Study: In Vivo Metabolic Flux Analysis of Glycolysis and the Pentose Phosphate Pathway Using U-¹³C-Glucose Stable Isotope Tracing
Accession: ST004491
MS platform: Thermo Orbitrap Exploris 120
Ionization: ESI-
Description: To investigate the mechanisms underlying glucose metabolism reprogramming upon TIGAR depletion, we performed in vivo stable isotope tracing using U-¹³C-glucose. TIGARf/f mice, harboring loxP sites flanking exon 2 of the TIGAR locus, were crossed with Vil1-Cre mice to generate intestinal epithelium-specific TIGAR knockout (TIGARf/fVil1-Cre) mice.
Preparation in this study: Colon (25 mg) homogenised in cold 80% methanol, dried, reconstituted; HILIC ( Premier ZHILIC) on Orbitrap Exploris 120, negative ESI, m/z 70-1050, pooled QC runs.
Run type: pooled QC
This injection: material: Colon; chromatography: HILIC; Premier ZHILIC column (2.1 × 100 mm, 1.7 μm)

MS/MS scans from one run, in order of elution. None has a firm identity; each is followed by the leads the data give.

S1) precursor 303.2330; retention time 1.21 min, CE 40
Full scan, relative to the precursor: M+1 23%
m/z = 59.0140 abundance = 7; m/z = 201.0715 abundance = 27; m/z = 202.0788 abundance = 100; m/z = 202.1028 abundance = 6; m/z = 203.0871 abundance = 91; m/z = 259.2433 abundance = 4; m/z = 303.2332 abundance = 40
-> Tentative composition C20H31O2-. Much of the strong signal is not assigned to this ion.

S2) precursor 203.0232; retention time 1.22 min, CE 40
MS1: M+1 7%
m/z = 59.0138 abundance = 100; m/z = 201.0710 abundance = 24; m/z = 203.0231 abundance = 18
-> Low-mass fragments fit 59.0138 C2H3O2-. Ranked ion formulas (unconfirmed): C4H11O7S- (score 0.09, explains 50%).

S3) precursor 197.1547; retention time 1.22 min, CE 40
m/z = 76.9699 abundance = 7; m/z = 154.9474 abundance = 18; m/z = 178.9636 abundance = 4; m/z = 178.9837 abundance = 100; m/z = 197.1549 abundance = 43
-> Tentative composition C12H21O2-. Much of the strong signal is not assigned to this ion. The spectrum may be mixed.

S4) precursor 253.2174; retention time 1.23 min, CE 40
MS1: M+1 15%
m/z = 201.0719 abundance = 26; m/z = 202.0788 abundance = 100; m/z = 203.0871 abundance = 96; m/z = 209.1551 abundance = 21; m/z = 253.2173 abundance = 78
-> C16H29O2-; most likely C16H30O2 as [M-H]-. No structure assigned. Much of the strong signal is not assigned to this ion.

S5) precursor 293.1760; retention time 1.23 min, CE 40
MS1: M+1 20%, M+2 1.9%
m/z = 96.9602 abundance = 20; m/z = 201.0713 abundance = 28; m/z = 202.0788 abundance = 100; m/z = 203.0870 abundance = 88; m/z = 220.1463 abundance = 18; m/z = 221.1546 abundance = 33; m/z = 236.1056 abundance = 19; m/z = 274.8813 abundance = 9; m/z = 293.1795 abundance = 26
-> Tentative composition C17H25O4-. Much of the strong signal is not assigned to this ion.

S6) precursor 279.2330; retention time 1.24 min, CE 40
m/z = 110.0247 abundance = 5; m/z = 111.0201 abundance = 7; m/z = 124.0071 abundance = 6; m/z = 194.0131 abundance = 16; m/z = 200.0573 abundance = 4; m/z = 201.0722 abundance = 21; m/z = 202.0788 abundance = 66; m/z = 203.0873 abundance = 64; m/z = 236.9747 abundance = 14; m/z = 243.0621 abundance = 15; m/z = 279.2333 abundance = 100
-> Tentative composition C18H31O2-. Much of the strong signal is not assigned to this ion. The spectrum may be mixed.

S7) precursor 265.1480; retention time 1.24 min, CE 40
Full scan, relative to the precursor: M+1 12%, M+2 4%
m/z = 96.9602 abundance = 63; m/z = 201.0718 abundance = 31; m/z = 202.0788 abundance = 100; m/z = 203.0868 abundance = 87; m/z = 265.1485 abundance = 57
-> The ion is C12H25O4S-. Much of the strong signal is not assigned to this ion.

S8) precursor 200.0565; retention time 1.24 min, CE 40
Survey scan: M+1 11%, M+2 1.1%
m/z = 55.0190 abundance = 7 ion = C3H3O-; m/z = 58.9303 abundance = 5; m/z = 59.0139 abundance = 23 ion = C2H3O2-; m/z = 66.0350 abundance = 20 ion = C4H4N-; m/z = 68.0144 abundance = 5 ion = C3H2NO-; m/z = 71.0143 abundance = 8 ion = C3H3O2-; m/z = 82.0299 abundance = 64 ion = C4H4NO-; m/z = 94.0299 abundance = 10 ion = C5H4NO-; m/z = 110.0250 abundance = 100 ion = C5H4NO2- (loss of C3H6O3); m/z = 122.0253 abundance = 15 ion = C6H4NO2- (loss of C2H6O3); m/z = 140.0355 abundance = 5 ion = C6H6NO3- (loss of C2H4O2); m/z = 200.0568 abundance = 5 ion = precursor
-> Tentative composition C8H10NO5-. A better scan would help confirm this.

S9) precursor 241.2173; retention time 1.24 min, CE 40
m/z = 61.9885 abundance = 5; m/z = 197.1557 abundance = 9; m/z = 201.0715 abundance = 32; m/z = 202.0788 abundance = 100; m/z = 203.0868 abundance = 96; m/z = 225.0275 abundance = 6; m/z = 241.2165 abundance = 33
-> The ion is C15H29O2-. Much of the strong signal is not assigned to this ion. The spectrum may be mixed.

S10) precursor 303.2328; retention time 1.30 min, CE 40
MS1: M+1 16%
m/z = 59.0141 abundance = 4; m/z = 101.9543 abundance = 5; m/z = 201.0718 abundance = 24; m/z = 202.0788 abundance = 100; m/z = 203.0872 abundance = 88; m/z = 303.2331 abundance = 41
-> Tentative composition C20H31O2-. Much of the strong signal is not assigned to this ion.

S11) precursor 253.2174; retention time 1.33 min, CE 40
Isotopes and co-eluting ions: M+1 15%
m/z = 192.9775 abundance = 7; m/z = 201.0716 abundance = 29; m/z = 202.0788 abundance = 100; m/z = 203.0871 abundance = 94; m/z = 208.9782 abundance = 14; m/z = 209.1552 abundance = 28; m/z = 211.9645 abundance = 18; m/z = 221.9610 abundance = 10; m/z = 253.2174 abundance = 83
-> C16H29O2-; most likely C16H30O2 as [M-H]-. No structure assigned. Much of the strong signal is not assigned to this ion.

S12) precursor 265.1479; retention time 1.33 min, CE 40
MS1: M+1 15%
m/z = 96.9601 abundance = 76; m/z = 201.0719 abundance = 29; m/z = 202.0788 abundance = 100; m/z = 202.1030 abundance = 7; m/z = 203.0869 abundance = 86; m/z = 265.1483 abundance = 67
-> The ion is C12H25O4S-. Much of the strong signal is not assigned to this ion.

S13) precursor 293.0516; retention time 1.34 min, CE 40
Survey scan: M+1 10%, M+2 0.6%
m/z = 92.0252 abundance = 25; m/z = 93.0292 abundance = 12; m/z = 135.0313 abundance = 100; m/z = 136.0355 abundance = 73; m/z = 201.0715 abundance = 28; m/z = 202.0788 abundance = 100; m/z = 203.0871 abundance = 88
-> Low-mass fragments fit 135.0313 C5H3N4O-, 92.0252 C4H2N3-.

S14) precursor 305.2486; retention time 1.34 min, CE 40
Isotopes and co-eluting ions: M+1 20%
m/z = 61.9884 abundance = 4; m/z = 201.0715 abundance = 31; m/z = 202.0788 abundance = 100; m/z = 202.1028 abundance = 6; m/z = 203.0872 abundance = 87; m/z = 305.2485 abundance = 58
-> C20H33O2-; most likely C20H34O2 as [M-H]-. No structure assigned. Much of the strong signal is not assigned to this ion.

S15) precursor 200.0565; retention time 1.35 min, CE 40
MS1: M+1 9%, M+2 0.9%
m/z = 59.0137 abundance = 35 ion = C2H3O2-; m/z = 66.0351 abundance = 21 ion = C4H4N-; m/z = 82.0299 abundance = 65 ion = C4H4NO-; m/z = 110.0249 abundance = 100 ion = C5H4NO2- (loss of C3H6O3); m/z = 122.0250 abundance = 20 ion = C6H4NO2- (loss of C2H6O3); m/z = 140.0360 abundance = 9 ion = C6H6NO3- (loss of C2H4O2); m/z = 200.0564 abundance = 17 ion = precursor
-> The ion is C8H10NO5-. A better scan would help confirm this.
